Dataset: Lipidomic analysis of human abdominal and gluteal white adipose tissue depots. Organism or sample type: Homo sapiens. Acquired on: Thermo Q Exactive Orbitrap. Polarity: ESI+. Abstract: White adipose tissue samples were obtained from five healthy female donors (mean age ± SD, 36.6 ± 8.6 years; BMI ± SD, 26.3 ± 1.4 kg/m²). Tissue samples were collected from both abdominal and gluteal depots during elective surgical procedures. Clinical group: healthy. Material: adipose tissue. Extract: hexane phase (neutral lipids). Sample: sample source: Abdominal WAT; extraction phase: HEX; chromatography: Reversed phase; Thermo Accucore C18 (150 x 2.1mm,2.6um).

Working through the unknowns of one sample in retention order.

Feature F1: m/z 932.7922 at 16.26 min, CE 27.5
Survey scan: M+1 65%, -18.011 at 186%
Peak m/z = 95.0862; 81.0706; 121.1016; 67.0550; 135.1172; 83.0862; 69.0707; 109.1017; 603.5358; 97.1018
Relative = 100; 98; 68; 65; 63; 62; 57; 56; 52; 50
ann = C7H11+; C6H9+; -; C5H7+; -; C6H11+; C5H9+; C8H13+; C39H71O4+; C7H13+
Call: Ion formula probably C57H106NO8+.

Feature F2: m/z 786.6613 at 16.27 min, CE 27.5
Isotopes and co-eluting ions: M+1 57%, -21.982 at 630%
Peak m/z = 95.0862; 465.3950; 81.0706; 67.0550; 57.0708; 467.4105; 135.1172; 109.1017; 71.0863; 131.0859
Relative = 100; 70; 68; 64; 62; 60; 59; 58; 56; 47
ann = C7H11+; C29H53O4+; C6H9+; C5H7+; C4H9+; C29H55O4+; -; C8H13+; C5H11+; C10H11+
Call: Likely formula C49H84O6 ([M+NH4]+, ion C49H88NO6+). Estimated probability 0.87.

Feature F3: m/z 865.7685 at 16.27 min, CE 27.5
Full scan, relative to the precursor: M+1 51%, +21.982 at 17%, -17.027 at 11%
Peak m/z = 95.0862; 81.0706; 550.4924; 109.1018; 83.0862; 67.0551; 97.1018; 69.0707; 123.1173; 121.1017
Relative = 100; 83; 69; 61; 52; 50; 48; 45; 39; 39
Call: Ion formula probably C53H102NO7+.

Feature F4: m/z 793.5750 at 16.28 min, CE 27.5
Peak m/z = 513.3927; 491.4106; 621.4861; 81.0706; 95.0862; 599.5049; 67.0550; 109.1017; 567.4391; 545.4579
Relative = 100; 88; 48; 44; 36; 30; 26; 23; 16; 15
ann = C28H58KO5+; C31H55O4+; -; C6H9+; C7H11+; C39H67O4+; C5H7+; C8H13+; -; C35H61O4+
Call: Ion formula probably C48H82KO6+. The spectrum may be mixed.

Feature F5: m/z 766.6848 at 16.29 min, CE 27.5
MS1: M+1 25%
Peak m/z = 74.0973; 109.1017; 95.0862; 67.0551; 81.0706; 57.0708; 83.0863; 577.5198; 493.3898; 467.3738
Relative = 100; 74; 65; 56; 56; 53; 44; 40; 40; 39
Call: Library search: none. Formula: undetermined. Fragments with one fitting formula: 109.1017 C8H13+, 95.0862 C7H11+, 83.0863 C6H11+, 81.0706 C6H9+, 74.0973 C4H12N+, 67.0551 C5H7+.

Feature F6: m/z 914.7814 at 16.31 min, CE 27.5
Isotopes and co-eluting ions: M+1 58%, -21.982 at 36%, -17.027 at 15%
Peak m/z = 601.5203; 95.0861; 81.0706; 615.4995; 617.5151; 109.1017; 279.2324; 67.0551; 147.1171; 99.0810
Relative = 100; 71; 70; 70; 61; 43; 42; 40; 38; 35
ann = C39H69O4+; C7H11+; C6H9+; C39H67O5+; C39H69O5+; C8H13+; C18H31O2+; C5H7+; C11H15+; C6H11O+
Call: Ion formula probably C57H104NO7+.

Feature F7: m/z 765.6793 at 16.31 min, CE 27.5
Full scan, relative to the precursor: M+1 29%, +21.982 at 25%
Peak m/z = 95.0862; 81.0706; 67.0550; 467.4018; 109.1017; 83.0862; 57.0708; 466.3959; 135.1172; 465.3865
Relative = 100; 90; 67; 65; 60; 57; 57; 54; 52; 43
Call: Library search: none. Formula: undetermined. Fragments with one fitting formula: 109.1017 C8H13+, 95.0862 C7H11+, 83.0862 C6H11+, 81.0706 C6H9+, 67.0550 C5H7+, 57.0708 C4H9+.

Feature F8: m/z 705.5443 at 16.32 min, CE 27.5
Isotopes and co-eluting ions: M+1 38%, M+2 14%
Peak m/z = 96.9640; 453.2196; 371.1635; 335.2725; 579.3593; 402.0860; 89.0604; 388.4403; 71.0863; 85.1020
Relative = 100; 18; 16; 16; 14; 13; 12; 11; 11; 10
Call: Ion formula C41H78KO6+; adduct and structure open. Another ion of the same compound would help confirm this. Much of the strong signal is not assigned to this ion.

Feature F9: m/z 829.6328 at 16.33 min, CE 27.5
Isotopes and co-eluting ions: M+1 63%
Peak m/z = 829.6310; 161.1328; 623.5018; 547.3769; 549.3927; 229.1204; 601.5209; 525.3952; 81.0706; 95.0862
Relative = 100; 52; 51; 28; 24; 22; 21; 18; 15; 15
ann = C52H86NaO6+ precursor; C12H17+; -; C34H52NaO4+; C34H54NaO4+; C13H18NaO2+; -; -; C6H9+; C7H11+
Call: Ion formula probably C52H86NaO6+.

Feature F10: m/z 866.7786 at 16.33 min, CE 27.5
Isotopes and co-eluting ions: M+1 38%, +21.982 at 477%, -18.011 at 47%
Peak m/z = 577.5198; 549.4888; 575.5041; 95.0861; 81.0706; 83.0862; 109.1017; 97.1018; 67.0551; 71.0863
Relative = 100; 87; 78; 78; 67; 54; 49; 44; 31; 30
ann = -; C35H65O4+; -; C7H11+; C6H9+; C6H11+; C8H13+; C7H13+; C5H7+; C5H11+
Call: Ion formula C53H104NO7+; adduct and structure open. Class: Glycerolipids. Estimated probability 0.99.

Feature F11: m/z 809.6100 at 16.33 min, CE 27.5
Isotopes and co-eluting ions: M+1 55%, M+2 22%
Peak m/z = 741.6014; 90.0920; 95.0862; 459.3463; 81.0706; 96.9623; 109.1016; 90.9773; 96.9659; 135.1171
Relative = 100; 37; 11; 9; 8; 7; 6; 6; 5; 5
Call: Ion formula C49H86KO6+; adduct and structure open. Another ion of the same compound would help confirm this.

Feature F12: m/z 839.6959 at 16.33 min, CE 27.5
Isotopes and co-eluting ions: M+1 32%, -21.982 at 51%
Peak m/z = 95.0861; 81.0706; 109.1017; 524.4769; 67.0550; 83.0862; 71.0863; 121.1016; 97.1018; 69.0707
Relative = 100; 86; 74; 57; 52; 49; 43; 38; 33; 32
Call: Ion formula probably C53H92NO6+.

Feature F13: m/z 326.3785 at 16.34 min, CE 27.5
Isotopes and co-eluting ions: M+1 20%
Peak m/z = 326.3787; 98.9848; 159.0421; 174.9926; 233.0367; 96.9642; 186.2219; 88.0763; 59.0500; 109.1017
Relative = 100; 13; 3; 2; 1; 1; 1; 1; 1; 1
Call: Ion formula probably C22H48N+.

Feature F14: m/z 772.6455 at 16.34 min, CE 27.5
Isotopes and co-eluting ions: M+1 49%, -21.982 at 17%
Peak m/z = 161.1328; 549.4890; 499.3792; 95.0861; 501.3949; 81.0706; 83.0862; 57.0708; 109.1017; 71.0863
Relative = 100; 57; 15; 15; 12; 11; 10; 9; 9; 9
ann = C12H17+; -; C30H52NaO4+; C7H11+; C30H54NaO4+; C6H9+; C6H11+; C4H9+; C8H13+; C5H11+
Call: Ion formula probably C46H87NNaO6+. Another ion of the same compound would help confirm this. Estimated probability 0.82.

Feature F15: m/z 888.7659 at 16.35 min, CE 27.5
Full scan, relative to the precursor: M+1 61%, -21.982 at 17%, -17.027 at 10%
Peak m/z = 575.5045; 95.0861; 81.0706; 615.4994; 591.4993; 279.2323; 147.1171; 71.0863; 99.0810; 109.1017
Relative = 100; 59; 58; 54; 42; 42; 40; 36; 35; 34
ann = C37H67O4+; C7H11+; C6H9+; C39H67O5+; C37H67O5+; C18H31O2+; C11H15+; C5H11+; C6H11O+; C8H13+
Call: Ion formula probably C55H102NO7+.

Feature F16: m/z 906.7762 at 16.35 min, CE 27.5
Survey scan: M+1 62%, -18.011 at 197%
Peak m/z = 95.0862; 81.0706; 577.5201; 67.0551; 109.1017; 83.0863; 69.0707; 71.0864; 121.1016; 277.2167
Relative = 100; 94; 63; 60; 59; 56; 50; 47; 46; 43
ann = C7H11+; C6H9+; C37H69O4+; C5H7+; C8H13+; C6H11+; C5H9+; C5H11+; -; C18H29O2+
Call: Ion formula probably C55H104NO8+.

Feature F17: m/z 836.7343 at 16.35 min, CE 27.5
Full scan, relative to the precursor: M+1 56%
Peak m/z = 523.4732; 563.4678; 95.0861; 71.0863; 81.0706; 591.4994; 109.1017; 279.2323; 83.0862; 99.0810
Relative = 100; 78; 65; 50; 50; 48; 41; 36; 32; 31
ann = C33H63O4+; C35H63O5+; C7H11+; C5H11+; C6H9+; C37H67O5+; C8H13+; C18H31O2+; C6H11+; C6H11O+
Call: Ion formula probably C51H98NO7+.

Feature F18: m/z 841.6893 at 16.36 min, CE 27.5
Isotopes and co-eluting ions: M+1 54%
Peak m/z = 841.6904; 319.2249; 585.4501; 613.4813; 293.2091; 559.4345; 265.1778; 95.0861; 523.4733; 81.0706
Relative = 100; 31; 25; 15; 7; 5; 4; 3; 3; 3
ann = C51H94NaO7+ precursor; C18H32NaO3+; C35H62NaO5+; C37H66NaO5+; -; C33H60NaO5+; C14H26NaO3+; C7H11+; -; C6H9+
Call: Ion formula probably C51H94NaO7+.

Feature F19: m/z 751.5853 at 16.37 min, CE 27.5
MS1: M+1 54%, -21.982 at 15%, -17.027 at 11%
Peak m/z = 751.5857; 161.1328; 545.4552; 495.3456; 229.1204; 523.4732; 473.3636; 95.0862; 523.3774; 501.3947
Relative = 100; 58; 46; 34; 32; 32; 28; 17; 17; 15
ann = C46H80NaO6+ precursor; C12H17+; C33H62NaO4+; C30H48NaO4+; C13H18NaO2+; -; -; C7H11+; C32H52NaO4+; -
Call: Likely formula C46H80O6 ([M+Na]+, ion C46H80NaO6+). Another ion of the same compound would help confirm this. Estimated probability 0.88.

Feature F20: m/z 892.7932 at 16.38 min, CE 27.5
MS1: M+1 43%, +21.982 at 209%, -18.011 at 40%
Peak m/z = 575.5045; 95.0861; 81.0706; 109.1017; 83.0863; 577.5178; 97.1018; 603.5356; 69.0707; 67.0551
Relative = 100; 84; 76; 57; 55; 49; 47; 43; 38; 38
ann = C37H67O4+; C7H11+; C6H9+; C8H13+; C6H11+; -; C7H13+; C39H71O4+; C5H9+; C5H7+
Call: Ion formula probably C55H106NO7+.

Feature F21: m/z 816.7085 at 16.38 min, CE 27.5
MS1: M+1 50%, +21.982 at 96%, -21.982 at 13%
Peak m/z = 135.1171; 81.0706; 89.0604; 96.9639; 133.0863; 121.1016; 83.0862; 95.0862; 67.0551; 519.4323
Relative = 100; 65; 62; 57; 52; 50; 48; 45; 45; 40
ann = -; C6H9+; -; -; -; -; C6H11+; C7H11+; C5H7+; C32H57NO4+•
Call: Ion formula probably C51H94NO6+. Estimated probability 0.66.

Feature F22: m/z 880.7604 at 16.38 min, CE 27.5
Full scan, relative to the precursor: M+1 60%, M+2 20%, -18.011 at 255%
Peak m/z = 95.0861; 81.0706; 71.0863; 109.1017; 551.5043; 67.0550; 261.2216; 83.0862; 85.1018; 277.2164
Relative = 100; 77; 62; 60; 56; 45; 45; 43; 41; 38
ann = C7H11+; C6H9+; C5H11+; C8H13+; C35H67O4+; C5H7+; -; C6H11+; C6H13+; -
Call: Ion formula probably C53H102NO8+.

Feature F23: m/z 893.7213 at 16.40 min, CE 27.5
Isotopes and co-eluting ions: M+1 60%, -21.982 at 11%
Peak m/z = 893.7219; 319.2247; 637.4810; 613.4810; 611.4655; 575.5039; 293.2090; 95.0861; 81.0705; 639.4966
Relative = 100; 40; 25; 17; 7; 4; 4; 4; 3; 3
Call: Ion formula probably C55H98NaO7+.

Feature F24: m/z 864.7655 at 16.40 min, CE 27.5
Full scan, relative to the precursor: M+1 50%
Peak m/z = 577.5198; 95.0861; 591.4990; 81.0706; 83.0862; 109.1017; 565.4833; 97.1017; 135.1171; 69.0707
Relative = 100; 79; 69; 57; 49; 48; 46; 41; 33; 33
ann = -; C7H11+; -; C6H9+; C6H11+; C8H13+; -; C7H13+; -; C5H9+
Call: Ion formula C53H102NO7+; adduct and structure open. Class: Glycerolipids. Estimated probability 0.96.

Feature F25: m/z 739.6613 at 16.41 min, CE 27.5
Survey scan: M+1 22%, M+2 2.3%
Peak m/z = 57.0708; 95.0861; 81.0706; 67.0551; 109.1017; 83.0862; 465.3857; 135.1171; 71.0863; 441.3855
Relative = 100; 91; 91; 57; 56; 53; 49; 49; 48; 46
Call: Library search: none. Formula: undetermined. Fragments with one fitting formula: 109.1017 C8H13+, 95.0861 C7H11+, 83.0862 C6H11+, 81.0706 C6H9+, 71.0863 C5H11+, 67.0551 C5H7+, 57.0708 C4H9+.

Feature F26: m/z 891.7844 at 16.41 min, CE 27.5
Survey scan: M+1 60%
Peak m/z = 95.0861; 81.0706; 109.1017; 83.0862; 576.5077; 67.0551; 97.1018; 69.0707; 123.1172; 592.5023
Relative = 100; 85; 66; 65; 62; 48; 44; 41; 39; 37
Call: Ion formula probably C55H104NO7+.

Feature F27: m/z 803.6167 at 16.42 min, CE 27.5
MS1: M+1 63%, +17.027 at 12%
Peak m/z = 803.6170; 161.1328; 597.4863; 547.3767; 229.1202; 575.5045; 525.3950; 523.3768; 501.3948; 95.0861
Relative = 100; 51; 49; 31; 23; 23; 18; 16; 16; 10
ann = C50H84NaO6+ precursor; C12H17+; C37H66NaO4+; C34H52NaO4+; C13H18NaO2+; -; -; C32H52NaO4+; -; C7H11+
Call: Likely formula C50H84O6 ([M+Na]+, ion C50H84NaO6+). Estimated probability 0.80.

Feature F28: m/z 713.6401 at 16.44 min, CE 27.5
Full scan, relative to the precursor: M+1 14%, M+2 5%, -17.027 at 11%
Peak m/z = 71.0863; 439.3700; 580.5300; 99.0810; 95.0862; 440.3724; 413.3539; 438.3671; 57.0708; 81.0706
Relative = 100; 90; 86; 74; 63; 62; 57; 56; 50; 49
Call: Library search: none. Formula: undetermined. Fragments with one fitting formula: 99.0810 C6H11O+, 95.0862 C7H11+, 81.0706 C6H9+, 71.0863 C5H11+, 57.0708 C4H9+.

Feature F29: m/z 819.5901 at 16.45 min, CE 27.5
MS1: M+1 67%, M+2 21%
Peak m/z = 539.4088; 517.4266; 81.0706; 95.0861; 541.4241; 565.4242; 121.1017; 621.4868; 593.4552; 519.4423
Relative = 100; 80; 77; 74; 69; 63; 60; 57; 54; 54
ann = C30H60KO5+; C33H57O4+; C6H9+; C7H11+; C30H62KO5+; C32H62KO5+; -; C36H70KO5+; C34H66KO5+; C33H59O4+
Call: Ion formula probably C50H84KO6+.

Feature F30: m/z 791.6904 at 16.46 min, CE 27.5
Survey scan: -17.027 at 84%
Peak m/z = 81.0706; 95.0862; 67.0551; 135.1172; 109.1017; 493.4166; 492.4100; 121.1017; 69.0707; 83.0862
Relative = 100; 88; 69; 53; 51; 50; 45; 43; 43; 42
ann = C6H9+; C7H11+; C5H7+; -; C8H13+; C30H55NO4+•; -; -; C5H9+; C6H11+
Call: Ion formula probably C48H91N2O6+. Another ion of the same compound would help confirm this. Estimated probability 0.77.
